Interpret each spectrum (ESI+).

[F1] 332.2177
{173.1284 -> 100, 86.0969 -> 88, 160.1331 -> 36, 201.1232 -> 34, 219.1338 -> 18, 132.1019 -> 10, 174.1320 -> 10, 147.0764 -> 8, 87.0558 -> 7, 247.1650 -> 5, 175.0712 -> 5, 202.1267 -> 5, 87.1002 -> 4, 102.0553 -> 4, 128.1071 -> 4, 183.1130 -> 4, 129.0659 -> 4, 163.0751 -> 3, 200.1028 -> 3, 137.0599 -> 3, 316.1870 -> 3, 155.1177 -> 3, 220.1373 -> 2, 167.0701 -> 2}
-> Ion C15H30N3O5+, likely [M+H]+ of C15H29N3O5; structure open. Confidence 0.78. Retention time: 2.3 min.
Peaks: m/z 86.0969 C5H12N+; m/z 87.0558 C3H7N2O+; m/z 102.0553 C4H8NO2+; m/z 132.1019 C6H14NO2+; m/z 147.0764 C5H11N2O3+; m/z 160.1331 C8H18NO2+; m/z 173.1284 C8H17N2O2+; m/z 175.0712 C6H11N2O4+; m/z 201.1232 C9H17N2O3+; m/z 219.1338 C9H19N2O4+; m/z 247.1650 C11H23N2O4+

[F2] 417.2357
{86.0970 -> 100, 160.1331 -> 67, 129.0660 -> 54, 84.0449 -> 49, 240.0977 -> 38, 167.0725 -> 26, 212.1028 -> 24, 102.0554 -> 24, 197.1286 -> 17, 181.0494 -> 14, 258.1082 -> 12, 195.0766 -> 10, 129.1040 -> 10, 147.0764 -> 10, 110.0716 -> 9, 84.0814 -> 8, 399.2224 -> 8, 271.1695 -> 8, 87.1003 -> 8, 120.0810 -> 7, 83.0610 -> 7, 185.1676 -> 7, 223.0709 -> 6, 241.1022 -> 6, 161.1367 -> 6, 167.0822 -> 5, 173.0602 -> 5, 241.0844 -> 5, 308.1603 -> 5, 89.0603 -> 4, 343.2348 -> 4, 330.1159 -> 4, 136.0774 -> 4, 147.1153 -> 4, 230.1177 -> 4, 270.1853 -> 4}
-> Tentative composition C18H33N4O7+. Confidence 0.58. Retention time: 2.4 min.
Peaks: m/z 83.0610 C4H7N2+; m/z 84.0449 C4H6NO+; m/z 84.0814 C5H10N+; m/z 86.0970 C5H12N+; m/z 89.0603 C4H9O2+; m/z 102.0554 C4H8NO2+; m/z 110.0716 C5H8N3+; m/z 120.0810 C8H10N+; m/z 129.0660 C5H9N2O2+; m/z 147.0764 C5H11N2O3+; m/z 160.1331 C8H18NO2+; m/z 167.0725 C12H9N+•; m/z 167.0822 C8H11N2O2+; m/z 173.0602 C11H9O2+; m/z 181.0494 C9H9O4+; m/z 195.0766 C9H11N2O3+; m/z 197.1286 C10H17N2O2+; m/z 212.1028 C9H14N3O3+; m/z 223.0709 C10H11N2O4+; m/z 240.0977 C10H14N3O4+; m/z 258.1082 C10H16N3O5+; m/z 308.1603 C15H22N3O4+; m/z 343.2348 C16H31N4O4+; m/z 399.2224 C18H31N4O6+

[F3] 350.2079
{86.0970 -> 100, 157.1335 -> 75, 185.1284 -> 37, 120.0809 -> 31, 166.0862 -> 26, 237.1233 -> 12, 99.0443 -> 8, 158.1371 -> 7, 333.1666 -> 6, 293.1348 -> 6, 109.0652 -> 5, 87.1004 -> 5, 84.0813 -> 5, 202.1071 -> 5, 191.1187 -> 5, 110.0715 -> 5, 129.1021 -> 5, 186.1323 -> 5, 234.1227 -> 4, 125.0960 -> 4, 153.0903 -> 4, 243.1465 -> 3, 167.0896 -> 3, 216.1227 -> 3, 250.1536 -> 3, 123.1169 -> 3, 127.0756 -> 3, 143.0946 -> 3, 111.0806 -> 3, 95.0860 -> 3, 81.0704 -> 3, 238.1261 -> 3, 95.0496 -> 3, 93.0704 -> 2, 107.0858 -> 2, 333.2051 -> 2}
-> Likely Ile-Ala-Phe, CCC(C)C(N)C(=O)NC(C)C(=O)NC(Cc1ccccc1)C(=O)O or a close isomer (C18H27N3O4, [M+H]+). Confidence 0.70. Retention time: 2.5 min.
Peaks: m/z 84.0813 C5H10N+; m/z 86.0970 C5H12N+; m/z 99.0443 C5H7O2+; m/z 109.0652 C7H9O+; m/z 110.0715 C5H8N3+; m/z 120.0809 C8H10N+; m/z 129.1021 C6H13N2O+; m/z 157.1335 C8H17N2O+; m/z 166.0862 C9H12NO2+; m/z 185.1284 C9H17N2O2+; m/z 191.1187 C11H15N2O+; m/z 202.1071 C9H16NO4+; m/z 237.1233 C12H17N2O3+
Structure candidates for C18H27N3O4 [M+H]+, most likely first: Ile-Ala-Phe, CCC(C)C(N)C(=O)NC(C)C(=O)NC(Cc1ccccc1)C(=O)O 70%; Leu-Ala-Phe, CC(C)CC(N)C(=O)NC(C)C(=O)NC(Cc1ccccc1)C(=O)O 6%; something else 24%

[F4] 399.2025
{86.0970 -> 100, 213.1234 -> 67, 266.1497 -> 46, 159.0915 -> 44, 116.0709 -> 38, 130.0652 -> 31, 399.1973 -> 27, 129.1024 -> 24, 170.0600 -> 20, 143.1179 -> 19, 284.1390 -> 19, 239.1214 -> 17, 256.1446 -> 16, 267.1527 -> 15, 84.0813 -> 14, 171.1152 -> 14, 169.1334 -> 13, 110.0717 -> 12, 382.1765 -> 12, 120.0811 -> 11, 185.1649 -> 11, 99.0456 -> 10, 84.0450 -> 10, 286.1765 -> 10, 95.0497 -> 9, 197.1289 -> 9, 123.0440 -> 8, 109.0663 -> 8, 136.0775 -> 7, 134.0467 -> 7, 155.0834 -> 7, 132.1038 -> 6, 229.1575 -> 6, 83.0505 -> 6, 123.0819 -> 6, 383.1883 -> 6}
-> [M+H]+ of C21H26N4O4; a weak lead is NC(Cc1c[nH]c2ccccc12)C(=O)N1CCCC1C(=O)N1CCCC1C(=O)O or something close to it. Confidence 0.52. Retention time: 2.5 min.
Peaks: m/z 84.0450 C4H6NO+; m/z 84.0813 C5H10N+; m/z 86.0970 C5H12N+; m/z 95.0497 C6H7O+; m/z 110.0717 C5H8N3+; m/z 116.0709 C5H10NO2+; m/z 120.0811 C8H10N+; m/z 123.0440 C7H7O2+; m/z 129.1024 C6H13N2O+; m/z 130.0652 C9H8N+; m/z 143.1179 C7H15N2O+; m/z 159.0915 C10H11N2+; m/z 169.1334 C9H17N2O+; m/z 170.0600 C11H8NO+; m/z 185.1649 C10H21N2O+; m/z 197.1289 C10H17N2O2+; m/z 213.1234 C10H17N2O3+; m/z 256.1446 C15H18N3O+; m/z 266.1497 C13H20N3O3+; m/z 284.1390 C16H18N3O2+; m/z 382.1765 C21H24N3O4+
Structure candidates for C21H26N4O4 [M+H]+, most likely first: NC(Cc1c[nH]c2ccccc12)C(=O)N1CCCC1C(=O)N1CCCC1C(=O)O 41%; something else 59%

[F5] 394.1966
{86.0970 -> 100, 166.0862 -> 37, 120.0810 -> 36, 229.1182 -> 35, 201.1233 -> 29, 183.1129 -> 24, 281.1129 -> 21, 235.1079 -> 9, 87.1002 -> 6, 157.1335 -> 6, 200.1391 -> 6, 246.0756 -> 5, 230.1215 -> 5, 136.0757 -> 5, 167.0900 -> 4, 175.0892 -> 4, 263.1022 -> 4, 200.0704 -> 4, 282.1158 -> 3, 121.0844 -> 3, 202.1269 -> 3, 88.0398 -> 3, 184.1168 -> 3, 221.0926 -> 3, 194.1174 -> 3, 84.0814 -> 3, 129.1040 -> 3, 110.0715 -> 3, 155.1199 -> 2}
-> Ion C19H28N3O6+, likely [M+H]+ of C19H27N3O6; structure open. Confidence 0.98. Retention time: 2.5 min.
Peaks: m/z 86.0970 C5H12N+; m/z 120.0810 C8H10N+; m/z 136.0757 C8H10NO+; m/z 157.1335 C8H17N2O+; m/z 166.0862 C9H12NO2+; m/z 183.1129 C9H15N2O2+; m/z 200.1391 C9H18N3O2+; m/z 201.1233 C9H17N2O3+; m/z 229.1182 C10H17N2O4+; m/z 235.1079 C12H15N2O3+; m/z 246.0756 C13H12NO4+; m/z 281.1129 C13H17N2O5+
Structure candidates for C19H27N3O6 [M+H]+, most likely first: Ile-Asp-Phe, CCC(C)C(N)C(=O)NC(CC(=O)O)C(=O)NC(Cc1ccccc1)C(=O)O 30%; Leu-Asp-Phe, CC(C)CC(N)C(=O)NC(CC(=O)O)C(=O)NC(Cc1ccccc1)C(=O)O 12%; something else 58%

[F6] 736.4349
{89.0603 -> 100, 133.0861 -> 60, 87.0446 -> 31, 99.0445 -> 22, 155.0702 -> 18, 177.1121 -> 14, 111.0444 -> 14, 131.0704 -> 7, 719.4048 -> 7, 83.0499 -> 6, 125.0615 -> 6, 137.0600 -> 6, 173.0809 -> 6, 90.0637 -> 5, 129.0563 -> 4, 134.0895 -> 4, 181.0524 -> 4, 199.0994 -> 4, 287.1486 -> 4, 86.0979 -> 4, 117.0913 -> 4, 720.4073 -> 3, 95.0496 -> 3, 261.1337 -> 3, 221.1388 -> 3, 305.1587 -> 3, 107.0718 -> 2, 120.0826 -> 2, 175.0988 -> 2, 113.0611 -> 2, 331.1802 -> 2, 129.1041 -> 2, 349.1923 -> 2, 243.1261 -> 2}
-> Ion C32H66NO17+, likely [M+NH4]+ of C32H62O17; structure open. Confidence 0.87. Retention time: 2.6 min.
Peaks: m/z 83.0499 C5H7O+; m/z 87.0446 C4H7O2+; m/z 89.0603 C4H9O2+; m/z 99.0445 C5H7O2+; m/z 111.0444 C6H7O2+; m/z 131.0704 C6H11O3+; m/z 133.0861 C6H13O3+; m/z 137.0600 C8H9O2+; m/z 155.0702 C8H11O3+; m/z 173.0809 C8H13O4+; m/z 177.1121 C8H17O4+; m/z 719.4048 C32H63O17+
Structure candidates for C32H62O17 [M+NH4]+, most likely first: OCCOCCOCCOCCOCCOCCOCCOC1COC2C(OCCOCCOCCOCCOCCOCCO)COC12 (in silico) 12%; something else 88%

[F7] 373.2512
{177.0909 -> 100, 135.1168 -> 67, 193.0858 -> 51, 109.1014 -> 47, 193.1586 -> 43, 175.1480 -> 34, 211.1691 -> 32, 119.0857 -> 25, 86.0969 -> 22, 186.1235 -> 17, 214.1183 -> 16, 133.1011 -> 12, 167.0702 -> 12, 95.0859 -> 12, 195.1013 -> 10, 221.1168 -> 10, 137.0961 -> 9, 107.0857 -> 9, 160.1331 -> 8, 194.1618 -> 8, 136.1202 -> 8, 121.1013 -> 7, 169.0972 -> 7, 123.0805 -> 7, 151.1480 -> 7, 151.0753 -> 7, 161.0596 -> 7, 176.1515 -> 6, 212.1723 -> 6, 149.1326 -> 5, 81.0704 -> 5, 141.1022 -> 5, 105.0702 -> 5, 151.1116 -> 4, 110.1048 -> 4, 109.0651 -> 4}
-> Low-mass fragments fit 151.1480 C11H19+, 149.1326 C11H17+, 135.1168 C10H15+, 133.1011 C10H13+, 123.0805 C8H11O+, 121.1013 C9H13+, 119.0857 C9H11+, 109.1014 C8H13+, 107.0857 C8H11+, 95.0859 C7H11+, 86.0969 C5H12N+. Commonly read as 86.0969 (leucine or isoleucine immonium), though other structures fit. Ranked ion formulas (unconfirmed): C19H37N2O3S+ (score 0.26, explains 85%). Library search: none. Retention time: 2.7 min.

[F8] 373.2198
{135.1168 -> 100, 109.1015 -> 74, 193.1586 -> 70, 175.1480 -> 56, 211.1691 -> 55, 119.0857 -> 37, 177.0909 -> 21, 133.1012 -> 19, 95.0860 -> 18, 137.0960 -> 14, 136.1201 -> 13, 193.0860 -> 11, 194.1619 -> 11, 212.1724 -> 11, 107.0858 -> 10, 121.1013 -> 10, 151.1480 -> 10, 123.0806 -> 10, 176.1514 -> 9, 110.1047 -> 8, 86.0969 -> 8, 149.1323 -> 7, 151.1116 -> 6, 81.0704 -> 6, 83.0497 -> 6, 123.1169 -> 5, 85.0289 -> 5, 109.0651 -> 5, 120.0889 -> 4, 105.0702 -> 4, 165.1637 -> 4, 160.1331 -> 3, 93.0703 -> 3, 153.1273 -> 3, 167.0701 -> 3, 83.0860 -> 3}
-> Ion C19H33O7+, likely [M+H]+ of C19H32O7; structure open. Confidence 0.98. Retention time: 2.7 min.
Peaks: m/z 81.0704 C6H9+; m/z 83.0497 C5H7O+; m/z 85.0289 C4H5O2+; m/z 95.0860 C7H11+; m/z 107.0858 C8H11+; m/z 109.0651 C7H9O+; m/z 109.1015 C8H13+; m/z 119.0857 C9H11+; m/z 121.1013 C9H13+; m/z 123.0806 C8H11O+; m/z 123.1169 C9H15+; m/z 133.1012 C10H13+; m/z 135.1168 C10H15+; m/z 137.0960 C9H13O+; m/z 149.1323 C11H17+; m/z 151.1116 C10H15O+; m/z 151.1480 C11H19+; m/z 175.1480 C13H19+; m/z 177.0909 C11H13O2+; m/z 193.0860 C11H13O3+; m/z 193.1586 C13H21O+; m/z 211.1691 C13H23O2+
Structure candidates for C19H32O7 [M+H]+, most likely first: CC1=CC(=O)CC(C)(C)C1CCC(C)OC1OC(CO)C(O)C(O)C1O 12%; something else 88%

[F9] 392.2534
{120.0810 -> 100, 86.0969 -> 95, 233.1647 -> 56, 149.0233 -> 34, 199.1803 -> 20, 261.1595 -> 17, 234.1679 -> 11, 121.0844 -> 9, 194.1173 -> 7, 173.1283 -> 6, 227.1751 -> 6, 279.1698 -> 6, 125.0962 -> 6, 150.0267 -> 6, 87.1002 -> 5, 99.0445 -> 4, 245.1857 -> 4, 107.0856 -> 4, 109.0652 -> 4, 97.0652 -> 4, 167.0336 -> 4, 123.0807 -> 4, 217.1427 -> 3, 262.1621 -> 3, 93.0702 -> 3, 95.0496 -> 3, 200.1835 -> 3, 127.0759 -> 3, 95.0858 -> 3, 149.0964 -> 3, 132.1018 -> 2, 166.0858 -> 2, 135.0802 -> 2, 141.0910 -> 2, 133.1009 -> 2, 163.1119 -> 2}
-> [M+H]+ of C21H33N3O4; a weak lead is Phe-Leu-Ile, CCC(C)C(NC(=O)C(CC(C)C)NC(=O)C(N)Cc1ccccc1)C(=O)O or something close to it. Class: Polypeptides. Confidence 0.52. Retention time: 3.0 min.
Peaks: m/z 86.0969 C5H12N+; m/z 99.0445 C5H7O2+; m/z 120.0810 C8H10N+; m/z 125.0962 C8H13O+; m/z 149.0233 C8H5O3+; m/z 173.1283 C8H17N2O2+; m/z 194.1173 C11H16NO2+; m/z 199.1803 C11H23N2O+; m/z 227.1751 C12H23N2O2+; m/z 233.1647 C14H21N2O+; m/z 245.1857 C12H25N2O3+; m/z 261.1595 C15H21N2O2+; m/z 279.1698 C15H23N2O3+

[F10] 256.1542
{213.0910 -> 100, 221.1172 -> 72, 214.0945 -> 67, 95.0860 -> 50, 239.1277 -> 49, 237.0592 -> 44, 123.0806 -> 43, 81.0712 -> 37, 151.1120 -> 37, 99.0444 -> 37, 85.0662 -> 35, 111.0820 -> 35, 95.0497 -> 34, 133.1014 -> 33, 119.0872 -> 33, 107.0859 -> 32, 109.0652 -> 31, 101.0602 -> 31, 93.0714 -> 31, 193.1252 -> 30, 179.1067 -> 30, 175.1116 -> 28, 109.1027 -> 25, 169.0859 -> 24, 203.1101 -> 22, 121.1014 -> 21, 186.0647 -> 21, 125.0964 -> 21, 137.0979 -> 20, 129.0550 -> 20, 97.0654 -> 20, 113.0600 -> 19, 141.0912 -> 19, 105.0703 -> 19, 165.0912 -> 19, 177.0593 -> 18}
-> Ion C13H22NO4+, likely [M+NH4]+ of C13H18O4; structure open. Confidence 0.74. Retention time: 3.0 min.
Peaks: m/z 95.0497 C6H7O+; m/z 95.0860 C7H11+; m/z 97.0654 C6H9O+; m/z 99.0444 C5H7O2+; m/z 101.0602 C5H9O2+; m/z 105.0703 C8H9+; m/z 107.0859 C8H11+; m/z 109.0652 C7H9O+; m/z 113.0600 C6H9O2+; m/z 121.1014 C9H13+; m/z 123.0806 C8H11O+; m/z 125.0964 C8H13O+; m/z 129.0550 C6H9O3+; m/z 133.1014 C10H13+; m/z 141.0912 C8H13O2+; m/z 151.1120 C10H15O+; m/z 165.0912 C10H13O2+; m/z 169.0859 C9H13O3+; m/z 175.1116 C12H15O+; m/z 179.1067 C11H15O2+; m/z 221.1172 C13H17O3+; m/z 239.1277 C13H19O4+

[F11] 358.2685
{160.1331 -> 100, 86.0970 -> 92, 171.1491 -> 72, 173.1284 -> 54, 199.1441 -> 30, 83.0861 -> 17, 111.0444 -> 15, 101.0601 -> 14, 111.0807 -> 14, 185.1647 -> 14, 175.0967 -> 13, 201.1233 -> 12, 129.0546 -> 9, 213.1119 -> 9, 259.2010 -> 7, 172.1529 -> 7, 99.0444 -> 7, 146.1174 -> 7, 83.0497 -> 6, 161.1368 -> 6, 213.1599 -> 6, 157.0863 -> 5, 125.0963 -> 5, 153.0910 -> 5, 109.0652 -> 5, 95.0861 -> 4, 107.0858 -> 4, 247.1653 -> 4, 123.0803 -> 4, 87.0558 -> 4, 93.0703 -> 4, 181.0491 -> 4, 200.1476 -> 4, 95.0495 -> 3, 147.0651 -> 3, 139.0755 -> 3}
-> Low-mass fragments fit 157.0863 C8H13O3+, 125.0963 C8H13O+, 111.0807 C7H11O+, 111.0444 C6H7O2+, 101.0601 C5H9O2+, 99.0444 C5H7O2+, 86.0970 C5H12N+, 83.0861 C6H11+, 83.0497 C5H7O+. Commonly read as 86.0970 (leucine or isoleucine immonium), though other structures fit. No confident formula. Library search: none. Retention time: 3.1 min.

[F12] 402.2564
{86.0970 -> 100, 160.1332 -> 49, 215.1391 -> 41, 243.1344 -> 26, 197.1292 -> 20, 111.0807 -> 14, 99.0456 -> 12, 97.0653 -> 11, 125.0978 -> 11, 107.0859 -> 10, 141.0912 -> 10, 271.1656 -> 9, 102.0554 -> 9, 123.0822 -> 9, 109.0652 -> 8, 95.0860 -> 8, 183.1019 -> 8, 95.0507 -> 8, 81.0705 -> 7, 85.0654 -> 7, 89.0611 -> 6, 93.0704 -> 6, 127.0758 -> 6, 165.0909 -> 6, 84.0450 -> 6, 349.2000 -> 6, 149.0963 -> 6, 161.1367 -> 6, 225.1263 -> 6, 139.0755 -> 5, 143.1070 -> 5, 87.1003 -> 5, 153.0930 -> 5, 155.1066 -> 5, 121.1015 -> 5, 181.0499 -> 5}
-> Low-mass fragments fit 149.0963 C10H13O+, 143.1070 C8H15O2+, 141.0912 C8H13O2+, 127.0758 C7H11O2+, 111.0807 C7H11O+, 109.0652 C7H9O+, 107.0859 C8H11+, 102.0554 C4H8NO2+, 97.0653 C6H9O+, 95.0860 C7H11+, 93.0704 C7H9+, 86.0970 C5H12N+, 85.0654 C5H9O+, 84.0450 C4H6NO+, 81.0705 C6H9+. Commonly read as 86.0970 (leucine or isoleucine immonium), though other structures fit. No confident formula. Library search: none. Retention time: 3.1 min.

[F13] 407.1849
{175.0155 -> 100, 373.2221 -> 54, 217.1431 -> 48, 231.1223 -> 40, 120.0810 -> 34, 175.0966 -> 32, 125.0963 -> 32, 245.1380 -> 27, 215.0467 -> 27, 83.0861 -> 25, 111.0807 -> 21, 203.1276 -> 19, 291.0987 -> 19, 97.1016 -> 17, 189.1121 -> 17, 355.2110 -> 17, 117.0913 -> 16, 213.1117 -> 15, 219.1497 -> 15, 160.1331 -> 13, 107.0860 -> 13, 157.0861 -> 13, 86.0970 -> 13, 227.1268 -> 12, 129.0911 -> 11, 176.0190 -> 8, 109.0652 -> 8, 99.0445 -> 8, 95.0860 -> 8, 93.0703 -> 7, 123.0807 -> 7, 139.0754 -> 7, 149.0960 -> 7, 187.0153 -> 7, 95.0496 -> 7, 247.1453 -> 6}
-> Low-mass fragments fit 157.0861 C8H13O3+, 129.0911 C7H13O2+, 125.0963 C8H13O+, 123.0807 C8H11O+, 120.0810 C8H10N+, 117.0913 C6H13O2+, 111.0807 C7H11O+, 109.0652 C7H9O+, 107.0860 C8H11+, 99.0445 C5H7O2+, 97.1016 C7H13+, 95.0860 C7H11+, 95.0496 C6H7O+, 93.0703 C7H9+, 86.0970 C5H12N+, 83.0861 C6H11+. Commonly read as 120.0810 (phenylalanine immonium), though other structures fit. No confident formula. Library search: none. Retention time: 3.5 min.

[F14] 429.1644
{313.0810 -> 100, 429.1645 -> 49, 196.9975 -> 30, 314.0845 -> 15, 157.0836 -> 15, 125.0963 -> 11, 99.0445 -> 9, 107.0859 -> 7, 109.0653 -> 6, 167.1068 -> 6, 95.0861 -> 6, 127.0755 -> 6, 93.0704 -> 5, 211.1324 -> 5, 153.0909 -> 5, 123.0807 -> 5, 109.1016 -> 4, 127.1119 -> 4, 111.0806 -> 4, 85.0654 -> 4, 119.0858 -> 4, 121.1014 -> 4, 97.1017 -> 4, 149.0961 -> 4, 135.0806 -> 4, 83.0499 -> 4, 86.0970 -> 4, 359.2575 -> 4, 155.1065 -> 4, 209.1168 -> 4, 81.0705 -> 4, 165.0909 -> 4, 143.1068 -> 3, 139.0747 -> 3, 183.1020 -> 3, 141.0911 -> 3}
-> Low-mass fragments fit 127.0755 C7H11O2+, 125.0963 C8H13O+, 109.0653 C7H9O+, 107.0859 C8H11+, 99.0445 C5H7O2+, 95.0861 C7H11+, 93.0704 C7H9+. No confident formula. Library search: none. Retention time: 3.6 min.

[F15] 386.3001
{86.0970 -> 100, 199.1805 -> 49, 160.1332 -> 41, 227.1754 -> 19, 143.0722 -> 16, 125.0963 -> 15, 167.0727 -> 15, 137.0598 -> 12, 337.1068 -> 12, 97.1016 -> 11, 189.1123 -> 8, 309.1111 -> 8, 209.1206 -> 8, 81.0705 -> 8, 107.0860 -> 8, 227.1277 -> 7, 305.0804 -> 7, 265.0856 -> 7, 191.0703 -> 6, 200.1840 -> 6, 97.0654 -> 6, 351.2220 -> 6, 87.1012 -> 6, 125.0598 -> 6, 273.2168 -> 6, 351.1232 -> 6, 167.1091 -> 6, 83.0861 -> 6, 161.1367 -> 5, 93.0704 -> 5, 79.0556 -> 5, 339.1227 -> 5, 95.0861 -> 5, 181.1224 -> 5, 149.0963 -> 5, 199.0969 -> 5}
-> Low-mass fragments fit 125.0963 C8H13O+, 125.0598 C7H9O2+, 107.0860 C8H11+, 97.1016 C7H13+, 97.0654 C6H9O+, 93.0704 C7H9+, 86.0970 C5H12N+, 83.0861 C6H11+, 81.0705 C6H9+. Commonly read as 86.0970 (leucine or isoleucine immonium), though other structures fit. Ranked ion formulas (unconfirmed): C20H40N3O4+ (score 0.08, explains 82%). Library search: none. Retention time: 3.6 min.

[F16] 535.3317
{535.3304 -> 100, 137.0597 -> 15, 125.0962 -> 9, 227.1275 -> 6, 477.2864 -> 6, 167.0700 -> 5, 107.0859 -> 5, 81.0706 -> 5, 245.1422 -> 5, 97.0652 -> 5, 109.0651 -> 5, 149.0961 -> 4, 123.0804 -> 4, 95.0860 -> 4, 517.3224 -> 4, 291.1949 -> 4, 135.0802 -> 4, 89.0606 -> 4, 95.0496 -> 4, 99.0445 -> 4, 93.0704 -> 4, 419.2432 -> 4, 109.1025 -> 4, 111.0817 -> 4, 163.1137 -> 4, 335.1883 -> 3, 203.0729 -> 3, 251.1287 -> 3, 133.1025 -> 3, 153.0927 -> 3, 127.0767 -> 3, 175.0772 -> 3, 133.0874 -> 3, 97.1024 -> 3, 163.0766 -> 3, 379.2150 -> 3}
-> Neutral losses: H2O to 517.3224. Low-mass fragments fit 125.0962 C8H13O+, 109.0651 C7H9O+, 107.0859 C8H11+, 99.0445 C5H7O2+, 97.0652 C6H9O+, 95.0860 C7H11+, 95.0496 C6H7O+, 93.0704 C7H9+, 89.0606 C4H9O2+, 81.0706 C6H9+. Commonly read as 89.0606 (polyethylene glycol unit), though other structures fit. No confident formula. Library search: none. Retention time: 3.7 min.

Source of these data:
Listed for the study as a whole: Homo sapiens, environmental samples
Acquired on: Orbitrap (Q-Exactive)
Preparation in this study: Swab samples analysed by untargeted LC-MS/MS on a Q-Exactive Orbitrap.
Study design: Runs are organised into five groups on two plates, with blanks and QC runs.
Sample: material: swab
